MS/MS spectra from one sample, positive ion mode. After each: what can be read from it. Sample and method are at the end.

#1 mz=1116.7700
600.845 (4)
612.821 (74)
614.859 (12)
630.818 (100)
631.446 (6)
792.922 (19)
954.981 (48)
Tentative composition C60H110NO17+. A better scan would help confirm this. Some main peaks are unassigned, so the spectrum may be mixed. RT 59.9 min.

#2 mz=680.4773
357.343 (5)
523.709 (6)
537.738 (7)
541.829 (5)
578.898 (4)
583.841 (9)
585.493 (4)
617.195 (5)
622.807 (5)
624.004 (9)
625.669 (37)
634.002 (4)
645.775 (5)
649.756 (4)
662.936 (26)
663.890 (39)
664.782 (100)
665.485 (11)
Tentative composition C42H67NO4P+. This ion alone may not settle the call. Some main peaks are unassigned, so the spectrum may be mixed. RT 59.3 min.

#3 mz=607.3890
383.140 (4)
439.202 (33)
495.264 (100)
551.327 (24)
C38H56O4P+; most likely C38H55O4P as [M+H]+. No structure assigned. Class: Organic phosphoric acids and derivatives. RT 59.4 min.
Peaks:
  551.327 = C34H48O4P+ loss of C4H8
  495.264 = C30H40O4P+
  439.202 = C26H32O4P+
  383.140 = C22H24O4P+
Ranked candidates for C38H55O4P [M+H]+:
  CC(C)(C)c1ccc(OP(=O)(Oc2ccc(C(C)(C)C)cc2C(C)(C)C)Oc2ccc(C(C)(C)C)cc2C(C)(C)C)cc1 (in silico): 0.16
  (2-tert-butylphenyl) bis(2,4-ditert-butylphenyl) phosphate, CC(C)(C)c1ccc(OP(=O)(Oc2ccccc2C(C)(C)C)Oc2ccc(C(C)(C)C)cc2C(C)(C)C)c(C(C)(C)C)c1: 0.04
  none of these: 0.80

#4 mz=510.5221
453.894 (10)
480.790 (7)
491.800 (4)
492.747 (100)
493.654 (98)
Tentative composition C33H68NO2+. Some main peaks are unassigned, so the spectrum may be mixed. RT 60.0 min.

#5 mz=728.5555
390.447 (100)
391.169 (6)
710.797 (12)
Tentative composition C41H79NO7P+. Some main peaks are unassigned, so the spectrum may be mixed. RT 58.8 min.

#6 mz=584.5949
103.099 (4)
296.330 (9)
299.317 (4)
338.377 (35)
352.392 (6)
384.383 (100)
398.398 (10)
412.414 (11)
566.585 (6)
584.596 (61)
Tentative composition C37H78NO3+. RT 59.9 min.
Peaks:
  584.596 = C37H78NO3+ precursor
  566.585 = C37H76NO2+ loss of H2O
  412.414 = C26H54NO2+
  398.398 = C25H52NO2+
  384.383 = C24H50NO2+
  352.392 = C24H50N+
  338.377 = C23H48N+
  296.330 = C20H42N+

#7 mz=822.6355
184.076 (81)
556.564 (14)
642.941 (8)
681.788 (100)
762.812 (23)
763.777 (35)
Tentative composition C48H89NO7P+. Some main peaks are unassigned, so the spectrum may be mixed. RT 60.3 min.

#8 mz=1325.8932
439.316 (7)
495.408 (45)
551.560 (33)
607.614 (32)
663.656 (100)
Tentative composition C84H127O8P2+. This ion alone may not settle the call. Some main peaks are unassigned, so the spectrum may be mixed. RT 59.4 min.

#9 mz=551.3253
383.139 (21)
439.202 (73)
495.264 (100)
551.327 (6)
C34H48O4P+; most likely C34H47O4P as [M+H]+. No structure assigned. RT 59.4 min.
Peaks:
  551.327 = C34H48O4P+ precursor
  495.264 = C30H40O4P+ loss of C4H8
  439.202 = C26H32O4P+
  383.139 = C22H24O4P+
Ranked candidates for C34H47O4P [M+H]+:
  bis(2,4-ditert-butylphenyl) phenyl phosphate, CC(C)(C)c1ccc(OP(=O)(Oc2ccccc2)Oc2ccc(C(C)(C)C)cc2C(C)(C)C)c(C(C)(C)C)c1: 0.28
  CC(C)(C)c1ccc(OP(=O)(Oc2ccc(C(C)(C)C)cc2)Oc2ccc(C(C)(C)C)cc2C(C)(C)C)cc1 (in silico): 0.03
  none of these: 0.69

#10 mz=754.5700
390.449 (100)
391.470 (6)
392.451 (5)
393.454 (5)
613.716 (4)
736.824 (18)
Ion formula C43H81NO7P+; adduct and structure open. A better scan would help confirm this. Some main peaks are unassigned, so the spectrum may be mixed. RT 59.0 min.

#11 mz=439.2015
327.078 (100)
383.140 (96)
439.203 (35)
C26H32O4P+; most likely C26H31O4P as [M+H]+. No structure assigned. RT 59.4 min.
Peaks:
  439.203 = C26H32O4P+ precursor
  383.140 = C22H24O4P+ loss of C4H8
  327.078 = C18H16O4P+
Ranked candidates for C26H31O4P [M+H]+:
  bis(4-tert-butylphenyl) phenyl phosphate, CC(C)(C)c1ccc(OP(=O)(Oc2ccccc2)Oc2ccc(C(C)(C)C)cc2)cc1: 0.30
  bis(2-tert-butylphenyl) phenyl phosphate, CC(C)(C)c1ccccc1OP(=O)(Oc1ccccc1)Oc1ccccc1C(C)(C)C: 0.12
  (2,4-ditert-butylphenyl) diphenyl phosphate, CC(C)(C)c1ccc(OP(=O)(Oc2ccccc2)Oc2ccccc2)c(C(C)(C)C)c1: 0.03
  none of these: 0.55

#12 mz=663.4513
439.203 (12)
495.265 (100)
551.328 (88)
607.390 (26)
[M+H]+ of C42H63O4P, probably Tris(2,4-di-tert-butylphenyl)phosphate, CC(C)(C)c1ccc(OP(=O)(Oc2ccc(C(C)(C)C)cc2C(C)(C)C)Oc2ccc(C(C)(C)C)cc2C(C)(C)C)c(C(C)(C)C)c1. Class: Organic phosphoric acids and derivatives. RT 60.2 min.
Peaks:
  607.390 = C38H56O4P+ loss of C4H8
  551.328 = C34H48O4P+
  495.265 = C30H40O4P+
  439.203 = C26H32O4P+
Ranked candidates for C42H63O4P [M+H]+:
  Tris(2,4-di-tert-butylphenyl)phosphate, CC(C)(C)c1ccc(OP(=O)(Oc2ccc(C(C)(C)C)cc2C(C)(C)C)Oc2ccc(C(C)(C)C)cc2C(C)(C)C)c(C(C)(C)C)c1: 0.80
  tris(3,5-ditert-butylphenyl) phosphate, CC(C)(C)c1cc(OP(=O)(Oc2cc(C(C)(C)C)cc(C(C)(C)C)c2)Oc2cc(C(C)(C)C)cc(C(C)(C)C)c2)cc(C(C)(C)C)c1: 0.04
  none of these: 0.16

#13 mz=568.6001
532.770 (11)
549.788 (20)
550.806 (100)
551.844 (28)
Tentative composition C37H78NO2+. RT 60.1 min.

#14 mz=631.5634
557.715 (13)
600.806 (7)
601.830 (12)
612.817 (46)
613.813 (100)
Reads as inorganic or metal-containing ion. A better scan would help confirm this. RT 59.9 min.

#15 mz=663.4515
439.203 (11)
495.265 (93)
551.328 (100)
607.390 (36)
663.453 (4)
[M+H]+ of C42H63O4P, probably Tris(2,4-di-tert-butylphenyl)phosphate, CC(C)(C)c1ccc(OP(=O)(Oc2ccc(C(C)(C)C)cc2C(C)(C)C)Oc2ccc(C(C)(C)C)cc2C(C)(C)C)c(C(C)(C)C)c1. RT 59.3 min.
Peaks:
  663.453 = C42H64O4P+ precursor
  607.390 = C38H56O4P+ loss of C4H8
  551.328 = C34H48O4P+
  495.265 = C30H40O4P+
  439.203 = C26H32O4P+
Ranked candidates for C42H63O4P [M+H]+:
  Tris(2,4-di-tert-butylphenyl)phosphate, CC(C)(C)c1ccc(OP(=O)(Oc2ccc(C(C)(C)C)cc2C(C)(C)C)Oc2ccc(C(C)(C)C)cc2C(C)(C)C)c(C(C)(C)C)c1: 0.80
  tris(3,5-ditert-butylphenyl) phosphate, CC(C)(C)c1cc(OP(=O)(Oc2cc(C(C)(C)C)cc(C(C)(C)C)c2)Oc2cc(C(C)(C)C)cc(C(C)(C)C)c2)cc(C(C)(C)C)c1: 0.04
  none of these: 0.16

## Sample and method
Species: Homo sapiens
Mass spectrometer: LTQ Orbitrap Velos
Study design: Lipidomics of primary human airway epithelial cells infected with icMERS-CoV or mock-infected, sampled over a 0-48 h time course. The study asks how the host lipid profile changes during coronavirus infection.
Time: 0 h
Material: primary human airway epithelial cells
Method: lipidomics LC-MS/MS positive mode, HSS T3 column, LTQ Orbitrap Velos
Treatment: mock infection
Data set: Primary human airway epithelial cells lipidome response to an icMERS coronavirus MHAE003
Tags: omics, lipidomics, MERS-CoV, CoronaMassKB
